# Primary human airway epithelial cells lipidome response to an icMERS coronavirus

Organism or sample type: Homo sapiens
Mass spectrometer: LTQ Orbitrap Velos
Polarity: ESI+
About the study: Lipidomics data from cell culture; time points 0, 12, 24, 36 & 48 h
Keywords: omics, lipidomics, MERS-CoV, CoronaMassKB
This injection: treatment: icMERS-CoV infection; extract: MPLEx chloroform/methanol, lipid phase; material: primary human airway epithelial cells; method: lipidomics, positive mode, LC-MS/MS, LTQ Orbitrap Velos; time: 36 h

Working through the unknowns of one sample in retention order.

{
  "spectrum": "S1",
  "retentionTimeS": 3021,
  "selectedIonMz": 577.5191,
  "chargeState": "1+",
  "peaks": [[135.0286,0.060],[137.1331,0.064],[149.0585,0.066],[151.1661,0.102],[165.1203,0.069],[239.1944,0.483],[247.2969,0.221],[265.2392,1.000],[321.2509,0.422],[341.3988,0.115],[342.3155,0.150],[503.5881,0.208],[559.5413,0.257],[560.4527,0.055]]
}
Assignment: The ion is C37H69O4+. A better scan would help confirm this.

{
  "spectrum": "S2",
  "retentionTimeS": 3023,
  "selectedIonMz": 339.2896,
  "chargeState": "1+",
  "peaks": [[93.0700,0.031,"C7H9+"],[95.0857,0.130,"C7H11+"],[97.1013,0.111,"C7H13+"],[107.0856,0.039,"C8H11+"],[109.1013,0.093,"C8H13+"],[111.1170,0.047,"C8H15+"],[121.1012,0.103,"C9H13+"],[123.1169,0.040,"C9H15+"],[135.1169,0.107,"C10H15+"],[139.1117,0.030,"C9H15O+"],[149.1325,0.064,"C11H17+ (C10H22O3 lost)"],[247.2422,0.042,"C18H31+ (C3H8O3 lost)"],[265.2527,0.058,"C18H33O+ (C3H6O2 lost)"],[339.2897,1.000,"precursor"]]
}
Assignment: Likely formula C21H40O4 ([M+H-H2O]+, ion C21H39O3+).

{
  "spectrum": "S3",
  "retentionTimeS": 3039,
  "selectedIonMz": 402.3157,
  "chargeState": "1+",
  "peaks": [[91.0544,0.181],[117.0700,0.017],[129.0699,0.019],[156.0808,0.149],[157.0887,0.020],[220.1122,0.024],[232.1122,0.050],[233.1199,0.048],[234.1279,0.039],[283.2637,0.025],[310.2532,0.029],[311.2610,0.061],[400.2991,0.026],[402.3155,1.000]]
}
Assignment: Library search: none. Tentative formulas, best first: C29H40N+ 0.84. Assuming C29H40N+: fragment formulas: 310.2532 C22H32N+, 234.1279 C17H16N+, 232.1122 C17H14N+, 220.1122 C16H14N+, 156.0808 C11H10N+, 129.0699 C10H9+, 117.0700 C9H9+, 91.0544 C7H7+.

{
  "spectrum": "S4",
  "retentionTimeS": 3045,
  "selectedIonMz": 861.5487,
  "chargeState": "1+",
  "peaks": [[184.0733,0.247,"C9H12O4+•"],[264.2685,0.144],[265.0089,0.040,"C6H11NaO8P+"],[265.2705,0.071],[283.0191,1.000,"C6H13NaO9P+"],[284.0224,0.283],[285.0232,0.203],[577.5031,0.047,"C33H69O7+"],[578.5225,0.078],[579.5266,0.188]]
}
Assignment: Ion formula probably C43H83NaO13P+. Likely class: Glycerophospholipids.

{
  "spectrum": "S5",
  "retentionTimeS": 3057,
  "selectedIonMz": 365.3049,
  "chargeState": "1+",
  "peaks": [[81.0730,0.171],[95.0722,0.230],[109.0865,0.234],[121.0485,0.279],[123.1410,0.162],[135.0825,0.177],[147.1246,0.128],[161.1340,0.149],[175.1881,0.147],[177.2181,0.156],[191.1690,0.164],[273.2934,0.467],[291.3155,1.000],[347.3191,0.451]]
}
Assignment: The ion is C23H41O3+. A better scan would help confirm this. Some main peaks are unassigned, so the spectrum may be mixed.

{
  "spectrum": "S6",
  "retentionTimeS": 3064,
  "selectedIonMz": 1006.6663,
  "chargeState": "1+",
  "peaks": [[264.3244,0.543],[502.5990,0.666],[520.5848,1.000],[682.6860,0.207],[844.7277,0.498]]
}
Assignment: The ion is C52H96NO17+. A better scan would help confirm this. Some main peaks are unassigned, so the spectrum may be mixed.

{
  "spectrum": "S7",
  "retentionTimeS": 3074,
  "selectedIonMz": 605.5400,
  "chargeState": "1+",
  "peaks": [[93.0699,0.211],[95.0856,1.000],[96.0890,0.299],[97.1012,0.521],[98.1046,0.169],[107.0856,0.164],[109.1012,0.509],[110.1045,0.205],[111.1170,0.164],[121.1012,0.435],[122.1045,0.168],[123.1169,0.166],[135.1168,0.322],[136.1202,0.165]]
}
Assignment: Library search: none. Tentative formulas, best first: C41H69N2O+ 0.09. Small ions: 135.1168 C10H15+, 123.1169 C9H15+, 121.1012 C9H13+, 111.1170 C8H15+, 109.1012 C8H13+, 107.0856 C8H11+, 97.1012 C7H13+, 95.0856 C7H11+, 93.0699 C7H9+.

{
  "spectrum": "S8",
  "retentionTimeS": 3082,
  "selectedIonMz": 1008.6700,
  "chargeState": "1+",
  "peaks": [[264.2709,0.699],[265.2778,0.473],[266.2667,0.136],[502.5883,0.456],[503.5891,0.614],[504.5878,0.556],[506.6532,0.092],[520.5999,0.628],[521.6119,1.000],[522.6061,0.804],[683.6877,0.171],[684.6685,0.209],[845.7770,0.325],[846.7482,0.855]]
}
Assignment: Ion formula probably C52H96NO17+. What was isolated is the M+2 isotope of that ion.

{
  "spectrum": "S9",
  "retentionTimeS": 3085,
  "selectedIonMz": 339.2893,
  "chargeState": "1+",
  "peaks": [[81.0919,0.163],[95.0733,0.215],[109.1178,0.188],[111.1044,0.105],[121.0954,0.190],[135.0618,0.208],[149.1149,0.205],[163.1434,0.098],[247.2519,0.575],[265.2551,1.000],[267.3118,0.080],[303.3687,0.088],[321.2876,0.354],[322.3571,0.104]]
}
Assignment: Ion formula probably C21H39O3+.

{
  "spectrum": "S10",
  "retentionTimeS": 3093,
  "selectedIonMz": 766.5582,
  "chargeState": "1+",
  "peaks": [[95.0861,0.043,"C7H11+"],[155.0106,0.268,"C3H8O5P+"],[184.0735,1.000,"C5H15NO4P+"],[185.0775,0.042],[211.0366,0.112,"C6H12O6P+"],[238.0848,0.046,"C8H17NO5P+"]]
}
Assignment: A weak lead: PE 35:0;O2, C40H80NO10P, [M+H]+.

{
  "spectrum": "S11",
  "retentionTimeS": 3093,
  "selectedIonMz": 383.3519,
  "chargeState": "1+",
  "peaks": [[95.0856,0.284,"C7H11+"],[97.1013,0.153,"C7H13+"],[99.0805,1.000,"C6H11O+"],[109.1012,0.198,"C8H13+"],[111.1170,0.109,"C8H15+"],[117.0908,0.059,"C6H13O2+"],[123.1170,0.126,"C9H15+"],[137.1324,0.065,"C10H17+"],[247.2410,0.060],[267.2680,0.092,"C18H35O+ (C6H12O2 lost)"],[327.0765,0.046]]
}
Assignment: Likely formula C24H46O3 ([M+H]+, ion C24H47O3+).

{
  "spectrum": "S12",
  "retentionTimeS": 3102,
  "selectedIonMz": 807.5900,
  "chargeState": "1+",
  "peaks": [[96.1150,0.052],[108.0006,0.052],[184.0735,1.000,"C5H15NO4P+"],[185.0765,0.234],[186.0795,0.083],[256.2873,0.052],[356.1050,0.158],[357.1079,0.090],[395.3453,0.055],[444.4112,0.055],[526.5897,0.051],[614.9979,0.058],[631.6459,0.053],[760.6461,0.058]]
}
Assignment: Likely the lipid PC 34:2;O2 (C42H80NO10P, [M+NH4]+).

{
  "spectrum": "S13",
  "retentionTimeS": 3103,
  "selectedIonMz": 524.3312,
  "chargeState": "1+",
  "peaks": [[91.0542,0.248,"C7H7+"],[105.0700,0.521,"C8H9+"],[117.0699,1.000,"C9H9+"],[167.0855,0.205,"C13H11+"],[169.1228,0.057],[184.0727,0.125],[195.1164,0.146,"C15H15+"],[207.1173,0.103,"C16H15+"],[221.1325,0.084,"C17H17+"],[233.1324,0.070,"C18H17+"],[268.3004,0.141],[296.3337,0.063],[311.1777,0.069],[314.7869,0.044]]
}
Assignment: Ion formula probably C39H42N+.

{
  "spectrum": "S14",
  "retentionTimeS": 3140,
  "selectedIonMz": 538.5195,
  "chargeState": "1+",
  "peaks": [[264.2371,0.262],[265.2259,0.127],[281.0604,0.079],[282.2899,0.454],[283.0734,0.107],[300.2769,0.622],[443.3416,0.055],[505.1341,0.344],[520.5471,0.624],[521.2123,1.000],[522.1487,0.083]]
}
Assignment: Ion formula probably C34H68NO3+. A better scan would help confirm this. Some main peaks are unassigned, so the spectrum may be mixed.

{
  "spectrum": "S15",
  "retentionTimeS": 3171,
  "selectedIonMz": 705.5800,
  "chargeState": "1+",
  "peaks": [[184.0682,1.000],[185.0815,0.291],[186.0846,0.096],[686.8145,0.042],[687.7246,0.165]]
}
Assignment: The ion is C40H82O7P+. Some main peaks are unassigned, so the spectrum may be mixed.

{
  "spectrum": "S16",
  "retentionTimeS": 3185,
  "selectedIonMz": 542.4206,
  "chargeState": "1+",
  "peaks": [[111.0983,0.066],[184.0735,0.159,"C9H12O4+•"],[243.0184,0.241],[250.2527,0.134,"C17H32N+"],[256.1327,0.077,"C16H18NO2+"],[262.2526,1.000,"C18H32N+"],[271.0478,0.203],[280.2624,0.160,"C18H34NO+"],[285.2989,0.101],[305.1963,0.075],[402.9365,0.084],[421.8361,0.078],[524.5305,0.231],[534.3657,0.086]]
}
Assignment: Ion formula probably C34H56NO4+. A better scan would help confirm this.

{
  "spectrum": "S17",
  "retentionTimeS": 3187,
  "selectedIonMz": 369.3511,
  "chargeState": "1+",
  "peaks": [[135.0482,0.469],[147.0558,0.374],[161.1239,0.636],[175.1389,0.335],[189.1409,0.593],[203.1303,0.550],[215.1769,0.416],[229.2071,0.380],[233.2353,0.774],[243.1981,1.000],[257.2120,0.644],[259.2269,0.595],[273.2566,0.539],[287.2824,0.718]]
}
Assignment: The ion is C27H45+. A better scan would help confirm this. Some main peaks are unassigned, so the spectrum may be mixed.

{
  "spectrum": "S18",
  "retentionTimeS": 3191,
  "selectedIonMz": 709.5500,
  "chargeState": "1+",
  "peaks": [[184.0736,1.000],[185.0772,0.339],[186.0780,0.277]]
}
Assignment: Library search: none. Tentative formulas, best first: C37H78N2O8P+ 0.17.

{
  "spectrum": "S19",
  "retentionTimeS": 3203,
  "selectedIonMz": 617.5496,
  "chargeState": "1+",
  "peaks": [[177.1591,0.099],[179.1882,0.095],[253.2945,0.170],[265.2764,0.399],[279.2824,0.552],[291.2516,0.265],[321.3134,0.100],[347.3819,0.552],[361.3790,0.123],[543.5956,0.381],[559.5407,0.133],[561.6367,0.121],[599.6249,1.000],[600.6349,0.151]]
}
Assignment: The ion is C40H73O4+. A better scan would help confirm this.

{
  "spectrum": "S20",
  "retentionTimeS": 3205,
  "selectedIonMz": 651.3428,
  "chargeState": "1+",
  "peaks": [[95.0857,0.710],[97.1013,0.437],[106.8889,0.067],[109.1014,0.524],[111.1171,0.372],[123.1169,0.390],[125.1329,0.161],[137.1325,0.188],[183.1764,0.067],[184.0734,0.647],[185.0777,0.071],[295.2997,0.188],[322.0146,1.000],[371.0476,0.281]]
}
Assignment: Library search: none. Formula: undetermined. Small ions: 137.1325 C10H17+, 125.1329 C9H17+, 123.1169 C9H15+, 111.1171 C8H15+, 109.1014 C8H13+, 97.1013 C7H13+, 95.0857 C7H11+.

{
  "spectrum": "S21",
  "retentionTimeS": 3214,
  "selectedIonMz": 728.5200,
  "peaks": [[146.9819,0.330,"C2H5NaO4P+"],[184.0736,1.000],[523.4729,0.142],[545.4545,0.275],[669.4469,0.233,"C35H67NaO8P+ (C3H9N lost)"],[728.5192,0.161,"precursor"]]
}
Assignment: Ion formula probably C38H76NNaO8P+. Likely class: Glycerophospholipids.

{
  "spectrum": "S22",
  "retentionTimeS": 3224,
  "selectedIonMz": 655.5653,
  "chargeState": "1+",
  "peaks": [[91.0545,0.165,"C7H7+"],[93.0700,0.620,"C7H9+"],[95.0857,0.896,"C7H11+"],[97.1013,0.334,"C7H13+"],[105.0700,0.187,"C8H9+"],[107.0856,0.477,"C8H11+"],[109.1013,0.589,"C8H13+"],[121.1013,0.650,"C9H13+"],[123.1168,0.261,"C9H15+"],[135.1170,0.576,"C10H15+"],[149.1326,0.260,"C11H17+"],[205.1953,0.187,"C15H25+"],[265.2525,0.248,"C18H33O+"],[655.5662,1.000,"precursor"]]
}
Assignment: Likely formula C43H76O5 ([M+H-H2O]+, ion C43H75O4+).

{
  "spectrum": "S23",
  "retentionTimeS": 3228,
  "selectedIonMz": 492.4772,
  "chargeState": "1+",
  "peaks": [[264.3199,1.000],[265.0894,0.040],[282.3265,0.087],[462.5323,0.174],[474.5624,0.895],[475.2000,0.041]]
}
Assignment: The ion is C32H62NO2+. A better scan would help confirm this. Some main peaks are unassigned, so the spectrum may be mixed.

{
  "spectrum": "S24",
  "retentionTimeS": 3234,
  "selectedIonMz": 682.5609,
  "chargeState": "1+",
  "peaks": [[252.2689,0.111,"C17H34N+"],[264.2690,1.000,"C18H34N+"],[282.2796,0.112,"C18H36NO+"],[504.5150,0.047,"C34H66NO+ (C6H10O6 lost)"]]
}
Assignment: Likely the lipid HexCer 34:1;O2 (C40H77NO8, [M+H-H2O]+).

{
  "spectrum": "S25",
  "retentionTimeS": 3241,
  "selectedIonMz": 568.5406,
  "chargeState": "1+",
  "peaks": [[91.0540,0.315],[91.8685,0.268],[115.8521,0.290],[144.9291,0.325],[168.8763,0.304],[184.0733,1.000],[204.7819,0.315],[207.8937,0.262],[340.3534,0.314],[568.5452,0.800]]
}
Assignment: Reads as inorganic or metal-containing ion.

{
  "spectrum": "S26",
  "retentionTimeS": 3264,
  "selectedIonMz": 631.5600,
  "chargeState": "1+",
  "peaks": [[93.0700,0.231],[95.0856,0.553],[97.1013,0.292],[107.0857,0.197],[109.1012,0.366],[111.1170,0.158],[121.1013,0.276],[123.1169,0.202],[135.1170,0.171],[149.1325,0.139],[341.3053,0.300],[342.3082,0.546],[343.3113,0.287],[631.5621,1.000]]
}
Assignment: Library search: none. Tentative formulas, best first: C40H75N2OS+ 0.75. Assuming C40H75N2OS+: peaks explained: 343.3113 C23H39N2+, 149.1325 C11H17+, 135.1170 C10H15+, 123.1169 C9H15+, 121.1013 C9H13+, 111.1170 C8H15+, 109.1012 C8H13+, 107.0857 C8H11+, 97.1013 C7H13+, 95.0856 C7H11+, 93.0700 C7H9+.

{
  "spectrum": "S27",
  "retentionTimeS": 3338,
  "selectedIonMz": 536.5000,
  "peaks": [[252.2688,0.267,"C17H34N+"],[264.2689,1.000,"C18H34N+"],[272.2585,0.047,"C16H34NO2+"],[281.0515,0.044],[282.2795,0.173,"C18H36NO+"],[299.0621,0.085],[415.0369,0.046],[506.4938,0.075,"C33H64NO2+ (CH2O lost)"],[518.4937,0.120,"C34H64NO2+ (H2O lost)"],[536.4973,0.048]]
}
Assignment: A weak lead: Cer 34:2;O2, C34H65NO3, [M+H]+.

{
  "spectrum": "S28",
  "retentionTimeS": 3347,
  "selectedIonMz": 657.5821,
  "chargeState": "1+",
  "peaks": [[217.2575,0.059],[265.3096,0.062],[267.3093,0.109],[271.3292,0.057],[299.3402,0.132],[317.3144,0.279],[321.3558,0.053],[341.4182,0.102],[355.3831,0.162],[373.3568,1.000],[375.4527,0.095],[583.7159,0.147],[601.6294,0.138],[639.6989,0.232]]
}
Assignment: The ion is C43H77O4+. A better scan would help confirm this.

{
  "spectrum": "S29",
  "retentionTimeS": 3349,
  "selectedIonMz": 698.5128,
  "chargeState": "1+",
  "peaks": [[309.2696,0.143],[364.2956,0.100,"C19H43NO3P+"],[388.3296,0.144],[390.3036,1.000],[680.6111,0.166]]
}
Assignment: Ion formula probably C39H73NO7P+.
